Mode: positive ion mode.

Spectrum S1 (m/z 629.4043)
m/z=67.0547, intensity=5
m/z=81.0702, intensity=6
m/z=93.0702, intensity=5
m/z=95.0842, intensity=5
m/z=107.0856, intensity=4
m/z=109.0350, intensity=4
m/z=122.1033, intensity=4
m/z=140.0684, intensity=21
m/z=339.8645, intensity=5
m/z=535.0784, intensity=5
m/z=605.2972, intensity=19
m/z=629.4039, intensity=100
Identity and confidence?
Best ion formula, uncertain: C35H58NaO8+. This ion alone may not settle the call. tR 270 s.

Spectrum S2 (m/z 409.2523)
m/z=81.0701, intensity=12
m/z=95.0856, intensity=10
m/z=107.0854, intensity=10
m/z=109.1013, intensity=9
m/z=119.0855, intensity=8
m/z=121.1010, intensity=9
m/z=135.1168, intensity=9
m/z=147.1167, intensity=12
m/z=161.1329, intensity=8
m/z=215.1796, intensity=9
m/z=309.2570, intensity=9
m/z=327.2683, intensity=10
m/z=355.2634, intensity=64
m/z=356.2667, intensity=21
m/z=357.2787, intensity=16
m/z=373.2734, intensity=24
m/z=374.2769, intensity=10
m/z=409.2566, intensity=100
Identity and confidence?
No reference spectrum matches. No confident formula. Fragments with one fitting formula: 161.1329 C12H17+, 147.1167 C11H15+, 135.1168 C10H15+, 119.0855 C9H11+, 109.1013 C8H13+, 107.0854 C8H11+, 95.0856 C7H11+, 81.0701 C6H9+. tR 271 s.

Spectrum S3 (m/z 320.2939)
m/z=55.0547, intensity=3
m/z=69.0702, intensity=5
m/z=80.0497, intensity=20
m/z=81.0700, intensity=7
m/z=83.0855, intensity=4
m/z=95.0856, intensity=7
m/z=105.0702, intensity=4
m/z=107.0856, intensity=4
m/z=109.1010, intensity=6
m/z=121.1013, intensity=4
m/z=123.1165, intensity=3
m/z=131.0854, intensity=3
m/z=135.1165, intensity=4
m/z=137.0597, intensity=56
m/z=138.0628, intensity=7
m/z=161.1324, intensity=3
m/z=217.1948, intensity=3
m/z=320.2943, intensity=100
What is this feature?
Composition C21H38NO+; not identified further. This scan alone may not settle the call. tR 271 s.

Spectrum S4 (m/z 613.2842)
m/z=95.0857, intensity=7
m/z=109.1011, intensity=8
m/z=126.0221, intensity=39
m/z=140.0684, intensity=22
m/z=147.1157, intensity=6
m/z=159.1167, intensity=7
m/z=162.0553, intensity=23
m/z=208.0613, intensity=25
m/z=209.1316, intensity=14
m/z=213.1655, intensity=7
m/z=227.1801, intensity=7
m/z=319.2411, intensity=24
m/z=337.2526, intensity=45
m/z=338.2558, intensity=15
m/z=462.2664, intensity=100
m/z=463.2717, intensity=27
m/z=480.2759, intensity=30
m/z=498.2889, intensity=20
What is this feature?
[M+NH4]+ of C26H45NO10S2; a weak lead is 3-Sulfocholyltaurine, CC(CCC(=O)NCCS(=O)(=O)O)C1CCC2C3C(O)CC4CC(OS(=O)(=O)O)CCC4(C)C3CC(O)C12C or something close to it. Class: Steroids and steroid derivatives. Estimated probability 0.52. tR 272 s.
Possible structures for C26H45NO10S2 [M+NH4]+ (probability): 3-Sulfocholyltaurine, CC(CCC(=O)NCCS(=O)(=O)O)C1CCC2C3C(O)CC4CC(OS(=O)(=O)O)CCC4(C)C3CC(O)C12C 0.28; CC(CCC(=O)NCCS(=O)(=O)O)C1CCC2C3C(OS(=O)(=O)O)CC4CC(O)CCC4(C)C3CC(O)C12C 0.14; CC(CCC(=O)NCCS(=O)(=O)O)C1CCC2C3C(O)CC4CC(O)CCC4(C)C3CC(OS(=O)(=O)O)C12C (in silico) 0.03; other 0.55
Assigned peaks: 95.0857: C7H11+; 109.1011: C8H13+; 126.0221: C2H8NO3S+; 159.1167: C12H15+; 162.0553: C9H8NO2+; 208.0613: C10H10NO4+; 227.1801: C17H23+; 498.2889: C23H48NO6S2+

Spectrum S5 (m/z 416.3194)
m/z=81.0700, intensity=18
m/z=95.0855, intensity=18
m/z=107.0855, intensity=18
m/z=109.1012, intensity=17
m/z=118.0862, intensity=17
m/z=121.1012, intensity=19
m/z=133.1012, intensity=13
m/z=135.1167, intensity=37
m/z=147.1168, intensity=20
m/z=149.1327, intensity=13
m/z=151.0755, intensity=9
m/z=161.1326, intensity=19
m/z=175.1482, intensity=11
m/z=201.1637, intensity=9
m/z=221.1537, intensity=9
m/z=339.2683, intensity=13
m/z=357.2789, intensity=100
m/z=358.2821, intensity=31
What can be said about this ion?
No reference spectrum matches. No confident formula. Fragments with one fitting formula: 161.1326 C12H17+, 149.1327 C11H17+, 147.1168 C11H15+, 135.1167 C10H15+, 118.0862 C5H12NO2+, 109.1012 C8H13+, 107.0855 C8H11+, 95.0855 C7H11+, 81.0700 C6H9+. tR 272 s.

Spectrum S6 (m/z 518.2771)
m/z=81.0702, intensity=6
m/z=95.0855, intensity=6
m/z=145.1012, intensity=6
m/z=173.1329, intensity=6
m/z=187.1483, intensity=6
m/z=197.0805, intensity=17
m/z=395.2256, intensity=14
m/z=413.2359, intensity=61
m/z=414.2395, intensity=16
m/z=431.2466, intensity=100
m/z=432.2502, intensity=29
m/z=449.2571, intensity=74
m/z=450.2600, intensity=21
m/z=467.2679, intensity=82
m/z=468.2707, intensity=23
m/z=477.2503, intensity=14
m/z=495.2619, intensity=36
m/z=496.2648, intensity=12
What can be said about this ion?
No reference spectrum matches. Tentative formulas, best first: C25H44NO8S+ (90% of fragment height). Fragments with one fitting formula: 173.1329 C13H17+, 145.1012 C11H13+, 95.0855 C7H11+, 81.0702 C6H9+. tR 272 s.

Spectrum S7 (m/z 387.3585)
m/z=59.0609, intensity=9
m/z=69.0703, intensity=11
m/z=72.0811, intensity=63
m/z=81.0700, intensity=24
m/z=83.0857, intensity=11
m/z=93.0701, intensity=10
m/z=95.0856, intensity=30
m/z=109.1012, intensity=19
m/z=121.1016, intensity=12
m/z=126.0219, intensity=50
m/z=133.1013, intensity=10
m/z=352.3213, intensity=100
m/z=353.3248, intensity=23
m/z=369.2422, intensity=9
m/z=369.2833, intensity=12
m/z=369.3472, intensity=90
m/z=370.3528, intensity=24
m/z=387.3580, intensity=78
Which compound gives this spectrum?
Best ion formula, uncertain: C22H47N2O3+. Estimated probability 0.75. tR 273 s.
Assigned peaks: 59.0609: C2H7N2+; 69.0703: C5H9+; 72.0811: C4H10N+; 81.0700: C6H9+; 83.0857: C6H11+; 93.0701: C7H9+; 95.0856: C7H11+; 109.1012: C8H13+; 352.3213: C22H42NO2+ (H2O + NH3 lost); 369.3472: C22H45N2O2+ (H2O lost); 387.3580: C22H47N2O3+ precursor

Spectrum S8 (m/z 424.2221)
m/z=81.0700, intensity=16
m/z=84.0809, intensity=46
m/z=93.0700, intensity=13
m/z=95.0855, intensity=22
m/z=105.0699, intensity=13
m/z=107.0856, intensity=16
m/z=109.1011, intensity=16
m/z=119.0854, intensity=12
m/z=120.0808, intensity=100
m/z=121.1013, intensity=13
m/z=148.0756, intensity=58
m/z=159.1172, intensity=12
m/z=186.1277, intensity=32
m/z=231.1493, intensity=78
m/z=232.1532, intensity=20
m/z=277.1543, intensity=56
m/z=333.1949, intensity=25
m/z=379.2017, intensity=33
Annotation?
Ion C24H30N3O4+, likely [M+H]+ of C24H29N3O4; structure open. Class: Carboxylic acids and derivatives. Estimated probability 0.74. tR 273 s.
Assigned peaks: 81.0700: C6H9+; 84.0809: C5H10N+; 93.0700: C7H9+; 95.0855: C7H11+; 105.0699: C8H9+; 107.0856: C8H11+; 109.1011: C8H13+; 119.0854: C9H11+; 120.0808: C8H10N+; 148.0756: C9H10NO+; 159.1172: C12H15+; 186.1277: C13H16N+; 231.1493: C14H19N2O+; 277.1543: C15H21N2O3+; 333.1949: C22H25N2O+ (C2H5NO3 lost); 379.2017: C23H27N2O3+ (CH3NO lost)

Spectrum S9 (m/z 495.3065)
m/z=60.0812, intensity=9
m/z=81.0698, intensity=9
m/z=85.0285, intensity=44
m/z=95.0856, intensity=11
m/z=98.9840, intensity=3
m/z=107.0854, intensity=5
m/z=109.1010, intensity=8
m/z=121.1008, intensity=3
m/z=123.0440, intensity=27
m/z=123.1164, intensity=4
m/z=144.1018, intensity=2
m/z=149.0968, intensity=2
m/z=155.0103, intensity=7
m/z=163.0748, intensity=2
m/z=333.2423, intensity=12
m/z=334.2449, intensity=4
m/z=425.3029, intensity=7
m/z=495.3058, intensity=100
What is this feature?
Best ion formula, uncertain: C29H44NaO5+. This ion alone may not settle the call. Estimated probability 0.88. tR 275 s.
Assigned peaks: 81.0698: C6H9+; 85.0285: C4H5O2+; 95.0856: C7H11+; 107.0854: C8H11+; 109.1010: C8H13+; 123.0440: C7H7O2+; 123.1164: C9H15+; 149.0968: C10H13O+; 163.0748: C10H11O2+; 333.2423: C21H33O3+; 495.3058: C29H44NaO5+ precursor

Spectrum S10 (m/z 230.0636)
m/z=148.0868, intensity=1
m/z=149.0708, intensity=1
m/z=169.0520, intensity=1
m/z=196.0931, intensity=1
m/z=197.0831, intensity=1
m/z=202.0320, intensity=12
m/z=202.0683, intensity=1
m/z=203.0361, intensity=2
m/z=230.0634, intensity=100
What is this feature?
Ion C13H12NOS+, likely [M+H]+ of C13H11NOS; structure open. This scan alone may not settle the call. Estimated probability 0.85. tR 275 s.
Possible structures for C13H11NOS [M+H]+ (probability): CCN1C(=O)c2cccc3c(S)ccc1c23 (in silico) 0.11; other 0.89
Assigned peaks: 202.0320: C11H8NOS+ (C2H4 lost); 202.0683: C12H12NS+ (CO lost); 230.0634: C13H12NOS+ precursor

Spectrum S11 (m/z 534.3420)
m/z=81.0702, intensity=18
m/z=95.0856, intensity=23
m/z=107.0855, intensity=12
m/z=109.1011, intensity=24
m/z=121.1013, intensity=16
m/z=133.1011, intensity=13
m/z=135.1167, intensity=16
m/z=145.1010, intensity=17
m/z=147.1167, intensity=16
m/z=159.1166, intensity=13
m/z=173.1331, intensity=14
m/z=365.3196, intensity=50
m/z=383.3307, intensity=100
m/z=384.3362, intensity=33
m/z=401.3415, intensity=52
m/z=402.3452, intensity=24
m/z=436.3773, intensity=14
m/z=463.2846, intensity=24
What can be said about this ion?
Best ion formula, uncertain: C27H52NO7S+. This scan alone may not settle the call. tR 276 s.

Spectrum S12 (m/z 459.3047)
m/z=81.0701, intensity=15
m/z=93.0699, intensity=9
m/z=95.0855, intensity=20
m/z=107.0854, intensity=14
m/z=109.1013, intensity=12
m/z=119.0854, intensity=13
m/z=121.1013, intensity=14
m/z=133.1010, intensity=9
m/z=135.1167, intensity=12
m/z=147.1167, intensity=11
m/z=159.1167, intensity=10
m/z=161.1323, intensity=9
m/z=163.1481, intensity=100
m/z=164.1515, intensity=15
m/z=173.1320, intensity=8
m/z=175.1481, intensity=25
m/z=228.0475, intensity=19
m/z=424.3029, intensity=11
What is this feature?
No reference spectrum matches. Tentative formulas, best first: C23H43N2O7+ (85% of fragment height). Fragments with one fitting formula: 173.1320 C13H17+, 163.1481 C12H19+, 161.1323 C12H17+, 159.1167 C12H15+, 147.1167 C11H15+, 135.1167 C10H15+, 119.0854 C9H11+, 109.1013 C8H13+, 107.0854 C8H11+, 95.0855 C7H11+, 93.0699 C7H9+, 81.0701 C6H9+. tR 277 s.

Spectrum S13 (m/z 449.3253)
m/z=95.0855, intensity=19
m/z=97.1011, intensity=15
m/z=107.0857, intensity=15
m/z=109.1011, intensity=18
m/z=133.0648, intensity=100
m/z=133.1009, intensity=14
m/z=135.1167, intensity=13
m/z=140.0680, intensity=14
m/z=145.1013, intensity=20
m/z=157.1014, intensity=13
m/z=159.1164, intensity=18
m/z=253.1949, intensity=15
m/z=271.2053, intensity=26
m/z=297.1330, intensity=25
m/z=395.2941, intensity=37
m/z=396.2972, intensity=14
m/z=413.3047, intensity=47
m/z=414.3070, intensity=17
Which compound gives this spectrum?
Best ion formula, uncertain: C27H45O5+. Estimated probability 0.78. tR 277 s.
Assigned peaks: 95.0855: C7H11+; 97.1011: C7H13+; 107.0857: C8H11+; 109.1011: C8H13+; 133.0648: C9H9O+; 135.1167: C10H15+; 145.1013: C11H13+; 157.1014: C12H13+; 159.1164: C12H15+; 271.2053: C19H27O+; 395.2941: C27H39O2+ (3 H2O lost); 413.3047: C27H41O3+ (2 H2O lost)

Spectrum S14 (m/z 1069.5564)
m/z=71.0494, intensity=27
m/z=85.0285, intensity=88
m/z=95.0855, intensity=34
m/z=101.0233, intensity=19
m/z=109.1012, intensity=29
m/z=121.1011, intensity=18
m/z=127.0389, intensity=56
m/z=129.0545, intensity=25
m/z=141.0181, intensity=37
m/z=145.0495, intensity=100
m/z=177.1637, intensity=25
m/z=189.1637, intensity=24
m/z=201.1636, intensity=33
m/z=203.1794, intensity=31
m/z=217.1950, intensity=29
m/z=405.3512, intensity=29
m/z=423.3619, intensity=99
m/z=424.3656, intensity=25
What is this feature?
Likely Soyasaponin bg, CC1=C(O)C(=O)CC(OC2CC(C)(C)CC3C4=CCC5C6(C)CCC(OC7OC(C(=O)O)C(O)C(O)C7OC7OC(CO)C(O)C(O)C7OC7OC(C)C(O)C(O)C7O)C(C)(CO)C6CCC5(C)C4(C)CCC23C)O1 or a close isomer (C54H84O21, [M+H]+). Estimated probability 0.90. tR 277 s.
Possible structures (probability): Soyasaponin bg, CC1=C(O)C(=O)CC(OC2CC(C)(C)CC3C4=CCC5C6(C)CCC(OC7OC(C(=O)O)C(O)C(O)C7OC7OC(CO)C(O)C(O)C7OC7OC(C)C(O)C(O)C7O)C(C)(CO)C6CCC5(C)C4(C)CCC23C)O1 as [M+H]+ 0.21; Primulic acid, CC1OC(OC2C(OC3CCC4(C)C(CCC5(C)C4CC=C4C6CC(C)(C)CCC6(CO)C(O)CC45C)C3(C)C)OC(C(=O)O)C(OC3OC(COC4OC(CO)C(O)C(O)C4O)C(O)C(O)C3O)C2O)C(O)C(O)C1O as [M+H-2H2O]+ 0.03; other 0.76
Assigned peaks: 71.0494: C4H7O+; 85.0285: C4H5O2+; 95.0855: C7H11+; 101.0233: C4H5O3+; 109.1012: C8H13+; 127.0389: C6H7O3+; 129.0545: C6H9O3+; 141.0181: C6H5O4+; 145.0495: C6H9O4+; 177.1637: C13H21+; 189.1637: C14H21+; 201.1636: C15H21+; 203.1794: C15H23+; 217.1950: C16H25+; 405.3512: C30H45+; 423.3619: C30H47O+

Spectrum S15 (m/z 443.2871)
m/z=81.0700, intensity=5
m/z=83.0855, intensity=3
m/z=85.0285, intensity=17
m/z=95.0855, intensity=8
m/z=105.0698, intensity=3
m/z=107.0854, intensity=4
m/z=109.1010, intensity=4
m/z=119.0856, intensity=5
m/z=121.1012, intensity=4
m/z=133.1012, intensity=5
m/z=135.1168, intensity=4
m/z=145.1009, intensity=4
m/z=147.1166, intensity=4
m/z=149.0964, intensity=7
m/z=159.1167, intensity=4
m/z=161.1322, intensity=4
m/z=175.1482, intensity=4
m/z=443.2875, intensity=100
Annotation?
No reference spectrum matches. Tentative formulas, best first: C20H43O10+ (100% of fragment height). Fragments with one fitting formula: 161.1322 C12H17+, 159.1167 C12H15+, 149.0964 C10H13O+, 147.1166 C11H15+, 145.1009 C11H13+, 135.1168 C10H15+, 119.0856 C9H11+, 109.1010 C8H13+, 107.0854 C8H11+, 105.0698 C8H9+, 95.0855 C7H11+, 85.0285 C4H5O2+, 83.0855 C6H11+, 81.0700 C6H9+. tR 277 s.

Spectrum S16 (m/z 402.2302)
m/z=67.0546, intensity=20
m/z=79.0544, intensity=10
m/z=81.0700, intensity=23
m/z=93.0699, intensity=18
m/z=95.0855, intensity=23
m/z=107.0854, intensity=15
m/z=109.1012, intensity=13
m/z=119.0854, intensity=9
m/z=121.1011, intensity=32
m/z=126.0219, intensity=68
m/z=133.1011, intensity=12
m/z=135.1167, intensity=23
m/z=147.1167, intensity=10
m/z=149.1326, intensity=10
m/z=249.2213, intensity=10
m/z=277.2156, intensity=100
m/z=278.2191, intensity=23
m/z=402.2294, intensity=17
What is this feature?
A weak lead: FA 18:3;O amide of taurine, C20H35NO5S, [M+H]+. Estimated probability 0.62. tR 278 s.
Assigned peaks: 67.0546: C5H7+; 79.0544: C6H7+; 81.0700: C6H9+; 93.0699: C7H9+; 95.0855: C7H11+; 107.0854: C8H11+; 109.1012: C8H13+; 119.0854: C9H11+; 126.0219: C2H8NO3S+; 135.1167: C10H15+; 147.1167: C11H15+; 149.1326: C11H17+; 249.2213: C17H29O+; 277.2156: C18H29O2+; 402.2294: C20H36NO5S+ precursor

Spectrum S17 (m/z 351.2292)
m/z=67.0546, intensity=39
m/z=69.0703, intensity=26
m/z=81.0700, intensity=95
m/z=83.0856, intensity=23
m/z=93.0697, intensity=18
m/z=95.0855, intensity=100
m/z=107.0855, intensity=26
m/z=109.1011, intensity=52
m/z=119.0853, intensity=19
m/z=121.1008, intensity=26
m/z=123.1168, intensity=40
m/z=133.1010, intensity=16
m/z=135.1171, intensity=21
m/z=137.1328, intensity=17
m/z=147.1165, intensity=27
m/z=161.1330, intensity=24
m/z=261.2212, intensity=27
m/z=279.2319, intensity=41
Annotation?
Best ion formula, uncertain: C24H31O2+. Possibly formed in the source. Estimated probability 0.83. tR 278 s.
Assigned peaks: 67.0546: C5H7+; 69.0703: C5H9+; 81.0700: C6H9+; 83.0856: C6H11+; 93.0697: C7H9+; 95.0855: C7H11+; 107.0855: C8H11+; 109.1011: C8H13+; 119.0853: C9H11+; 123.1168: C9H15+; 135.1171: C10H15+; 137.1328: C10H17+; 147.1165: C11H15+; 161.1330: C12H17+

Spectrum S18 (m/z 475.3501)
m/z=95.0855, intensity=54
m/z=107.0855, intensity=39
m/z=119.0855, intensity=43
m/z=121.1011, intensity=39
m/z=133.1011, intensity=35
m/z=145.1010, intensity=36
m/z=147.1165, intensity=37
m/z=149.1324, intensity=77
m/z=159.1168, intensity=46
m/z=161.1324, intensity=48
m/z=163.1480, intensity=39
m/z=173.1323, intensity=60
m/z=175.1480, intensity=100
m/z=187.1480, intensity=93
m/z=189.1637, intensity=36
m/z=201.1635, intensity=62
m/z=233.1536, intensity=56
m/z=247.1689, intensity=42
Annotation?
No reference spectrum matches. Tentative formulas, best first: C28H47N2O4+ (100% of fragment height). Fragments with one fitting formula: 173.1323 C13H17+, 163.1480 C12H19+, 161.1324 C12H17+, 159.1168 C12H15+, 149.1324 C11H17+, 147.1165 C11H15+, 145.1010 C11H13+, 119.0855 C9H11+, 107.0855 C8H11+, 95.0855 C7H11+. tR 279 s.

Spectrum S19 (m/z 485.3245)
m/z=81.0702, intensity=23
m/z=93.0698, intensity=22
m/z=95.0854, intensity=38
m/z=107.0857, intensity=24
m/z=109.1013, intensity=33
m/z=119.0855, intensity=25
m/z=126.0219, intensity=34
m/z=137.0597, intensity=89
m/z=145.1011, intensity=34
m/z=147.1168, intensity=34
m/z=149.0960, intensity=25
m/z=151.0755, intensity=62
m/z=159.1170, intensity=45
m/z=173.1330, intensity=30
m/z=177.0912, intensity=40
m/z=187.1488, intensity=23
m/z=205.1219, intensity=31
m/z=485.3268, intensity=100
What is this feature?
Best ion formula, uncertain: C30H45O5+. This scan alone may not settle the call. Estimated probability 0.84. tR 279 s.
Assigned peaks: 81.0702: C6H9+; 93.0698: C7H9+; 95.0854: C7H11+; 107.0857: C8H11+; 109.1013: C8H13+; 119.0855: C9H11+; 137.0597: C8H9O2+; 145.1011: C11H13+; 147.1168: C11H15+; 149.0960: C10H13O+; 151.0755: C9H11O2+; 159.1170: C12H15+; 173.1330: C13H17+; 177.0912: C11H13O2+; 187.1488: C14H19+; 205.1219: C13H17O2+; 485.3268: C30H45O5+ precursor

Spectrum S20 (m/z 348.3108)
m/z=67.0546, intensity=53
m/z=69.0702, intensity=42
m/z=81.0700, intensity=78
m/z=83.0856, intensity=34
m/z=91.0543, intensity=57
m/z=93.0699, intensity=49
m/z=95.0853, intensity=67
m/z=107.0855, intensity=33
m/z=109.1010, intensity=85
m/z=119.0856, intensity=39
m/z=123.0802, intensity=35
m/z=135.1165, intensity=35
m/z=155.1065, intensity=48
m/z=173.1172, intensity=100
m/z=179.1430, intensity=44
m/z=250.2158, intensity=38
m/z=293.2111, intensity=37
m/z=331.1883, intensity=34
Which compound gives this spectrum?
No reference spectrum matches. Tentative formulas, best first: C19H42NO4+ (88% of fragment height). Under C19H42NO4+: main product ions: 250.2158 C16H28NO+, 179.1430 C12H19O+, 173.1172 C9H17O3+, 155.1065 C9H15O2+, 135.1165 C10H15+, 123.0802 C8H11O+, 119.0856 C9H11+, 109.1010 C8H13+, 107.0855 C8H11+, 95.0853 C7H11+, 93.0699 C7H9+, 91.0543 C7H7+, 83.0856 C6H11+, 81.0700 C6H9+, 69.0702 C5H9+, 67.0546 C5H7+. tR 279 s.

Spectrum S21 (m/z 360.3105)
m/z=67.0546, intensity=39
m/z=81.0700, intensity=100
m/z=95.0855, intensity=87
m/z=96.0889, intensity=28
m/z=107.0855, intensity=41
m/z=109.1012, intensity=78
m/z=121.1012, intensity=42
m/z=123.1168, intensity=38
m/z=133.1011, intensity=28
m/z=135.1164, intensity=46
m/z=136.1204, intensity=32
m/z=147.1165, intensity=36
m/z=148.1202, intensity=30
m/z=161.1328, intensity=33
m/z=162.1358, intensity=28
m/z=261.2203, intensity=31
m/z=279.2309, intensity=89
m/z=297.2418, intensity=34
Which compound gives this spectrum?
Ion C20H42NO4+, likely [M+NH4]+ of C20H38O4; structure open. This scan alone may not settle the call. Estimated probability 0.76. tR 280 s.
Assigned peaks: 67.0546: C5H7+; 81.0700: C6H9+; 95.0855: C7H11+; 107.0855: C8H11+; 109.1012: C8H13+; 123.1168: C9H15+; 135.1164: C10H15+; 147.1165: C11H15+; 161.1328: C12H17+; 261.2203: C18H29O+ (C2H13NO3 lost); 279.2309: C18H31O2+ (C2H11NO2 lost); 297.2418: C18H33O3+ (C2H9NO lost)

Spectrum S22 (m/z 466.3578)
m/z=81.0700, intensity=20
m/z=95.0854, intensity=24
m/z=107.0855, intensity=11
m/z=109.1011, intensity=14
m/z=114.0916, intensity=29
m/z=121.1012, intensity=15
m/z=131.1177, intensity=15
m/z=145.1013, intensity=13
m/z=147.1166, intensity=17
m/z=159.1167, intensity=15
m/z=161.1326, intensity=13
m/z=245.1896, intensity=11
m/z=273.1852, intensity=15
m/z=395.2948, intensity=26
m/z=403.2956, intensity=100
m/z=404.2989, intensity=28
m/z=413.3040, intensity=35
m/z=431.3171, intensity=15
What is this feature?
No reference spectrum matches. No confident formula. Fragments with one fitting formula: 161.1326 C12H17+, 159.1167 C12H15+, 147.1166 C11H15+, 145.1013 C11H13+, 114.0916 C6H12NO+, 109.1011 C8H13+, 107.0855 C8H11+, 95.0854 C7H11+, 81.0700 C6H9+. tR 281 s.

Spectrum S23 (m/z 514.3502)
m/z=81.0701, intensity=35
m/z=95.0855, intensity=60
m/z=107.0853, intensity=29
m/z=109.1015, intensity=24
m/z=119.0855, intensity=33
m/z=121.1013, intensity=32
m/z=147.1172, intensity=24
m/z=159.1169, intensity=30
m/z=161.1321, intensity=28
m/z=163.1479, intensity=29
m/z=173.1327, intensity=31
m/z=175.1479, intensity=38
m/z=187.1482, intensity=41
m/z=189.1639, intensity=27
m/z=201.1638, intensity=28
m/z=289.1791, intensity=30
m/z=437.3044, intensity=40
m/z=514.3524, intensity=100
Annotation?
Best ion formula, uncertain: C31H48NO5+. This scan alone may not settle the call. Estimated probability 0.74. tR 281 s.
Assigned peaks: 81.0701: C6H9+; 95.0855: C7H11+; 107.0853: C8H11+; 109.1015: C8H13+; 119.0855: C9H11+; 147.1172: C11H15+; 159.1169: C12H15+; 161.1321: C12H17+; 163.1479: C12H19+; 173.1327: C13H17+; 175.1479: C13H19+; 187.1482: C14H19+; 189.1639: C14H21+; 201.1638: C15H21+; 289.1791: C18H25O3+; 437.3044: C29H41O3+ (C2H7NO2 lost); 514.3524: C31H48NO5+ precursor

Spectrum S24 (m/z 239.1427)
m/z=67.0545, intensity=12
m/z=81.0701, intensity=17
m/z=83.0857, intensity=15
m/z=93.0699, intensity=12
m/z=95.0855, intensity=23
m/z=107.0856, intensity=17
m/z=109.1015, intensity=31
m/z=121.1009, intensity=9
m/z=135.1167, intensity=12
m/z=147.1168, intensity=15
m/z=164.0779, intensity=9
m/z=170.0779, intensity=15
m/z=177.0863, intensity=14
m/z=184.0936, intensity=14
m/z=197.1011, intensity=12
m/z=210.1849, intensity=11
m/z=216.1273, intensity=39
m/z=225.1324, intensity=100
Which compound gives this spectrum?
Best ion formula, uncertain: C17H19O+. This spectrum alone may not be enough to confirm it. Much of the strong signal is not assigned to this ion. tR 282 s.

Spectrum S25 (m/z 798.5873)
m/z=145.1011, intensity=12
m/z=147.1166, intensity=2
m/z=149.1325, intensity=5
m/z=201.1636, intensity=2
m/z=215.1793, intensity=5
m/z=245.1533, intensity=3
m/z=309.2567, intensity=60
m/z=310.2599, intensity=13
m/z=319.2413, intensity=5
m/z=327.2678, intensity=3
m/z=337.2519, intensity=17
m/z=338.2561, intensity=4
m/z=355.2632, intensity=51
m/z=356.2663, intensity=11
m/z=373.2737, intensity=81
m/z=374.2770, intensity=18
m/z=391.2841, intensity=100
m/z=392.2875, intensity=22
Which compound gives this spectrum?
Likely 12-Ketolithocholic acid, CC(CCC(=O)O)C1CCC2C3CCC4CC(O)CCC4(C)C3CC(=O)C12C or a close isomer (C24H38O4, [2M+NH4]+). This ion alone may not settle the call. Estimated probability 0.78. tR 285 s.
Assigned peaks: 145.1011: C11H13+; 149.1325: C11H17+; 215.1793: C16H23+; 309.2567: C23H33+; 319.2413: C24H31+; 337.2519: C24H33O+; 355.2632: C24H35O2+; 373.2737: C24H37O3+; 391.2841: C24H39O4+

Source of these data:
Organism: Mus musculus
MS platform: Q Exactive
Preparation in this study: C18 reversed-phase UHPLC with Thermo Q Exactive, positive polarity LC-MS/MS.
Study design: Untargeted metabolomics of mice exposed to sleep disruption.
Strain: C57BL/6N
Treatment: sleep disruption (group not specified)
Method: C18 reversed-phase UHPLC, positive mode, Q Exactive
Data set: ONR MouseStudy
Tags: Sleep disruption
Repository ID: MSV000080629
